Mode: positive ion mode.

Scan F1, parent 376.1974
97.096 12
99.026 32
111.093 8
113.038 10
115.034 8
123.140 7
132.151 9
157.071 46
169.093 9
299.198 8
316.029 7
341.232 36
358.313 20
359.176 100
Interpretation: Tentative composition C17H30NO8+. A better scan would help confirm this. RT 4.2 min.

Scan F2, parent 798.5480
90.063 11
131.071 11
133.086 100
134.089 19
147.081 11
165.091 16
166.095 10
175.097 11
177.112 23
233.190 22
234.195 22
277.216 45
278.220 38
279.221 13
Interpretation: Likely formula C40H74O14 ([M+NH4]+, ion C40H78NO14+). What was isolated is the M+2 isotope of that ion. RT 5.5 min.

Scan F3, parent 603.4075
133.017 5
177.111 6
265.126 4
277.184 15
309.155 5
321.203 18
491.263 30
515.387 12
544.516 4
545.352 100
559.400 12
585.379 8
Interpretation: Tentative composition C32H59O10+. A better scan would help confirm this. Much of the strong signal is not assigned to this ion. RT 5.9 min.

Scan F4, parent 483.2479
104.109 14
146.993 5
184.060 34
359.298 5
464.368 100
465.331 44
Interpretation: Tentative composition C23H41NaO7P+. Another ion of the same compound would help confirm this. Much of the strong signal is not assigned to this ion. RT 6.9 min.

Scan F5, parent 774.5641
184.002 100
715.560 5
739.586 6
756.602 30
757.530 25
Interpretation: Likely the lipid PC 34:2;O (C42H80NO9P, [M+H]+). A better scan would help confirm this. RT 16.7 min.

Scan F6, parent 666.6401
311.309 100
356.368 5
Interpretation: Tentative composition C42H84NO4+. Much of the strong signal is not assigned to this ion. RT 25.2 min.

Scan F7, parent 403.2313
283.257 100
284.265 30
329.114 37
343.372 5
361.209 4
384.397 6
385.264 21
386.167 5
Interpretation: Tentative composition C20H35O8+. A better scan would help confirm this. Much of the strong signal is not assigned to this ion. RT 33.0 min.

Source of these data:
Instrument: LTQ Velos ETD
Method: LC-MS/MS lipidomics positive mode
Run type: pooled QC
Title: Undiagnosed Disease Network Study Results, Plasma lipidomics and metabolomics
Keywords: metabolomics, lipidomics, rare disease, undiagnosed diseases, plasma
